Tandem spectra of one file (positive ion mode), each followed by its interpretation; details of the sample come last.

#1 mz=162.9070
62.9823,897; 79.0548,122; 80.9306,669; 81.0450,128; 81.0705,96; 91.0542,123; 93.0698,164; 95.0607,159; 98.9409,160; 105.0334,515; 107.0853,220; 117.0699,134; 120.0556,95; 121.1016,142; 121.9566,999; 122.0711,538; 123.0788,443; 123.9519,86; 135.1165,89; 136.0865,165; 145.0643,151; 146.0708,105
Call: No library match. Formula: undetermined. tR 16.6 min.

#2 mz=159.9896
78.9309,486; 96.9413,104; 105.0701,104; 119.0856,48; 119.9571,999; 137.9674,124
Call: Likely inorganic or metal-containing ion. tR 16.6 min.

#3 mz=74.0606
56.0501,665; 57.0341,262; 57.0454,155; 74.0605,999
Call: Best ion formula, uncertain: C3H8NO+. tR 16.6 min.
Fragment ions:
- m/z 74.0605 C3H8NO+ (precursor)
- m/z 57.0341 C3H5O+ loss of NH3
- m/z 56.0501 C3H6N+ loss of H2O
Structure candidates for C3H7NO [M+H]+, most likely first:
- 2-aminoprop-2-en-1-ol, C=C(N)CO, p=0.15
- N-Methylacetamide, CNC(C)=O, p=0.11
- Propanamide, CCC(N)=O, p=0.09
- 3-aminoprop-2-en-1-ol, NC=CCO, p=0.08
- Aminoacetone, CC(=O)CN, p=0.07
- something else, p=0.50

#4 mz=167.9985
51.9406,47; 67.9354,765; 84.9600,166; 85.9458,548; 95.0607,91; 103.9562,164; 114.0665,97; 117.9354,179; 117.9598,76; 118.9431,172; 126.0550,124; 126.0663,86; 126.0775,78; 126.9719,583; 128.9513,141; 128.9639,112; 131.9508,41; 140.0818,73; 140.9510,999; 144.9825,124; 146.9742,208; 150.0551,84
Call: Likely inorganic or metal-containing ion. tR 16.6 min.

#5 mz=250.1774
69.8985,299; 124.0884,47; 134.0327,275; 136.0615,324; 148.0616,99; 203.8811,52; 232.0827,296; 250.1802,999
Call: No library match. Formula: undetermined. By mass alone: 148.0616 C6H6N5+, 136.0615 C5H6N5+. tR 16.6 min.

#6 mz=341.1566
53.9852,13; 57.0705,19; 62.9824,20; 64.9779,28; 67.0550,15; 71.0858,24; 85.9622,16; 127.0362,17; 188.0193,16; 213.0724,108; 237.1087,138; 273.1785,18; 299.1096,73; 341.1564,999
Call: Ion C15H26NaO7+, likely [M+Na]+ of C15H26O7; structure open. tR 16.6 min.
Fragment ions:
- m/z 341.1564 C15H26NaO7+ (precursor)
- m/z 299.1096 C12H20NaO7+ loss of C3H6
- m/z 213.0724 C8H14NaO5+
- m/z 127.0362 C4H8NaO3+
- m/z 71.0858 C5H11+
- m/z 67.0550 C5H7+
- m/z 57.0705 C4H9+
Structure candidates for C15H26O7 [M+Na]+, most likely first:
- CC(O)CC(=O)OC(C)CC(=O)OC(C)CC(=O)OC(C)C (in silico), p=0.08
- tripropyl 2-hydroxypropane-1,2,3-tricarboxylate, CCCOC(=O)CC(O)(CC(=O)OCCC)C(=O)OCCC, p=0.03
- something else, p=0.89

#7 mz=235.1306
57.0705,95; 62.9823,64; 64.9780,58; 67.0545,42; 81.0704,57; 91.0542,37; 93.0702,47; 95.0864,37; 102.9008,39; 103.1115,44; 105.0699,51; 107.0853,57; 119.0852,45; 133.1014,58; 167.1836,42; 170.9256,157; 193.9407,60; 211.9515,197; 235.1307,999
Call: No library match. Formula: undetermined. By mass alone: 119.0852 C9H11+, 107.0853 C8H11+, 103.1115 C6H15O+, 93.0702 C7H9+, 81.0704 C6H9+, 67.0545 C5H7+. tR 16.6 min.

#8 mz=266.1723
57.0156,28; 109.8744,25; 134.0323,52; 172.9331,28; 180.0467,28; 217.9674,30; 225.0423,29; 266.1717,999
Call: Composition C13H25NNaO3+; not identified further. This ion alone may not settle the call. tR 16.6 min.

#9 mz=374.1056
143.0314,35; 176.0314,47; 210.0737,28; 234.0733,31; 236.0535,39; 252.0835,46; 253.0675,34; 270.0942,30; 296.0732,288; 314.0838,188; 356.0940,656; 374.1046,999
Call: Ion C13H21NNaO10+, likely [M+Na]+ of C13H21NO10; structure open. tR 16.6 min.

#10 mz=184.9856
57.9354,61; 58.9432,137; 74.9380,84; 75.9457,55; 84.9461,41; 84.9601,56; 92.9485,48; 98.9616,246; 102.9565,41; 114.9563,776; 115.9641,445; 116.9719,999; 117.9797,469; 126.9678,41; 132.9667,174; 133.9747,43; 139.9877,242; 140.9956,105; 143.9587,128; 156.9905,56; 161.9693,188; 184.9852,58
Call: Likely inorganic or metal-containing ion. tR 16.6 min.

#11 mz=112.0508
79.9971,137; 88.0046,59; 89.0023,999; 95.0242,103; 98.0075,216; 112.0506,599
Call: Best ion formula, uncertain: C4H6N3O+. Much of the strong signal is not assigned to this ion. tR 16.6 min.

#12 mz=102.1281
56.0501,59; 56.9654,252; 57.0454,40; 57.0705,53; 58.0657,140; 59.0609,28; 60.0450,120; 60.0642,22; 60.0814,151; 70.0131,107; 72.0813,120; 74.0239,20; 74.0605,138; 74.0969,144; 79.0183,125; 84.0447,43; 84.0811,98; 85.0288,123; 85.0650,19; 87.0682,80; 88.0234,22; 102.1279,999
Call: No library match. Formula: undetermined. Precursor loses C2H4 to 74.0969, C3H6 to 60.0814, C2H7N to 57.0705. By mass alone: 74.0969 C4H12N+, 72.0813 C4H10N+. tR 16.7 min.

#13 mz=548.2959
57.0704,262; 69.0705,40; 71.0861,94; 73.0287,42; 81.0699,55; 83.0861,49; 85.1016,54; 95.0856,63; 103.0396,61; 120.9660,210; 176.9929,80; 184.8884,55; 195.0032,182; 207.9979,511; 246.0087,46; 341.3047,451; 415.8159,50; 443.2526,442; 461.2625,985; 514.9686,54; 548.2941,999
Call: Composition C24H48NNaO9P+; not identified further. Class: Glycerophospholipids. tR 16.7 min.
Fragment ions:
- m/z 548.2941 C24H48NNaO9P+ (precursor)
- m/z 443.2526 C21H41NaO6P+
- m/z 341.3047 C21H41O3+
- m/z 207.9979 C3H8NNaO6P+
- m/z 195.0032 C3H9NaO6P+
- m/z 176.9929 C3H7NaO5P+
- m/z 103.0396 C4H7O3+
- m/z 95.0856 C7H11+
- m/z 85.1016 C6H13+
- m/z 83.0861 C6H11+
- m/z 81.0699 C6H9+
- m/z 73.0287 C3H5O2+
- m/z 71.0861 C5H11+
- m/z 69.0705 C5H9+
- m/z 57.0704 C4H9+

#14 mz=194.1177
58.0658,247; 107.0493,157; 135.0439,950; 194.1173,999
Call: Tentatively (4-carboxyphenyl)methyl-trimethylazanium, C[N+](C)(C)Cc1ccc(C(=O)O)cc1 (C11H16NO2, [M]+). tR 16.7 min.
Fragment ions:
- m/z 194.1173 C11H16NO2+ (precursor)
- m/z 135.0439 C8H7O2+ loss of C3H9N
- m/z 107.0493 C7H7O+ loss of C4H9NO
- m/z 58.0658 C3H8N+
Structure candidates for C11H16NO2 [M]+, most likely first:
- (4-carboxyphenyl)methyl-trimethylazanium, C[N+](C)(C)Cc1ccc(C(=O)O)cc1, p=0.58
- (3-carboxyphenyl)methyl-trimethylazanium, C[N+](C)(C)Cc1cccc(C(=O)O)c1, p=0.06
- something else, p=0.36

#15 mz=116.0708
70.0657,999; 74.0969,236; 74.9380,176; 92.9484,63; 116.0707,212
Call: Likely Proline, O=C(O)C1CCCN1 or a close isomer (C5H9NO2, [M+H]+). Class: Carboxylic acids and derivatives. tR 16.8 min.
Fragment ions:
- m/z 116.0707 C5H10NO2+ (precursor)
- m/z 70.0657 C4H8N+ loss of CH2O2
Structure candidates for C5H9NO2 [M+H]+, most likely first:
- Proline, O=C(O)C1CCCN1, p=0.40
- 2-(prop-1-enylamino)acetic acid, CC=CNCC(=O)O, p=0.03
- something else, p=0.57

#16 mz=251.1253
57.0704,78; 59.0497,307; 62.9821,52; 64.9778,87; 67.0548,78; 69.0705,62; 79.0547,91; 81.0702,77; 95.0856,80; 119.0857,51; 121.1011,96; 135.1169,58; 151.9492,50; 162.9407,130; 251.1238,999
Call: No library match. Formula: undetermined. By mass alone: 135.1169 C10H15+, 121.1011 C9H13+, 95.0856 C7H11+, 81.0702 C6H9+. tR 16.8 min.

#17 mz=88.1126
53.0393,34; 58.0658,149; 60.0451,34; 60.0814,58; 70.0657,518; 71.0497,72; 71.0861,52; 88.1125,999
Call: Ion C5H14N+, likely [M+H]+ of C5H13N; structure open. tR 16.8 min.

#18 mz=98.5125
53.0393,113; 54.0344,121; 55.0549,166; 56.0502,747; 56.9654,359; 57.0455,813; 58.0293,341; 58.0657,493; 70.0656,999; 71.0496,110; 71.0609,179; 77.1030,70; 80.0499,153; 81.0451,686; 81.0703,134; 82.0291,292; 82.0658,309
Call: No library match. Formula: undetermined. tR 16.8 min.

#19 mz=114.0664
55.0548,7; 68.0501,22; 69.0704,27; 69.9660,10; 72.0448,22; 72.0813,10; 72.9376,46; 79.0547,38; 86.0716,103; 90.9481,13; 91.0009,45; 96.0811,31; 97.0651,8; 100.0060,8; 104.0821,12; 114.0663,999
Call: Best ion formula, uncertain: C4H8N3O+. This scan alone may not settle the call. tR 16.8 min.

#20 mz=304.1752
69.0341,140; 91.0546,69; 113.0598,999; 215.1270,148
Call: [M+NH4]+ of C14H22O6, probably C=C(C)C(=O)OCCOCCOCCOC(=O)C(=C)C. tR 16.8 min.
Fragment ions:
- m/z 215.1270 C11H19O4+ loss of C3H7NO2
- m/z 113.0598 C6H9O2+
- m/z 91.0546 C7H7+
- m/z 69.0341 C4H5O+
Structure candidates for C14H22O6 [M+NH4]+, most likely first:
- C=C(C)C(=O)OCCOCCOCCOC(=O)C(=C)C, p=0.74
- something else, p=0.26

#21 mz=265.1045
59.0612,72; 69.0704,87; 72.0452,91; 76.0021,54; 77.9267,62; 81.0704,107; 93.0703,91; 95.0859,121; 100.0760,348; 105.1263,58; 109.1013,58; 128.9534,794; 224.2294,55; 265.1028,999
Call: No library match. Formula: undetermined. By mass alone: 109.1013 C8H13+, 100.0760 C5H10NO+, 95.0859 C7H11+, 93.0703 C7H9+, 69.0704 C5H9+. tR 16.9 min.

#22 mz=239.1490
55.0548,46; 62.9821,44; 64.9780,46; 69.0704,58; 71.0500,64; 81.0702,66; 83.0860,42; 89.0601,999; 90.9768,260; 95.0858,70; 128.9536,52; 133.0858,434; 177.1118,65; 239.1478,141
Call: Likely pentaethylene glycol, OCCOCCOCCOCCOCCO or a close isomer (C10H22O6, [M+H]+). Class: Organooxygen compounds. tR 16.9 min.
Fragment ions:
- m/z 239.1478 C10H23O6+ (precursor)
- m/z 177.1118 C8H17O4+ loss of C2H6O2
- m/z 133.0858 C6H13O3+
- m/z 95.0858 C7H11+
- m/z 89.0601 C4H9O2+
- m/z 83.0860 C6H11+
- m/z 81.0702 C6H9+
- m/z 71.0500 C4H7O+
- m/z 69.0704 C5H9+
- m/z 55.0548 C4H7+
Structure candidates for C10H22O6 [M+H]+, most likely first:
- pentaethylene glycol, OCCOCCOCCOCCOCCO, p=0.45
- something else, p=0.55

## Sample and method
Mass spectrometer: Q Exactive Plus
Method: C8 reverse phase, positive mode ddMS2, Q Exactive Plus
Run type: blank
Dataset: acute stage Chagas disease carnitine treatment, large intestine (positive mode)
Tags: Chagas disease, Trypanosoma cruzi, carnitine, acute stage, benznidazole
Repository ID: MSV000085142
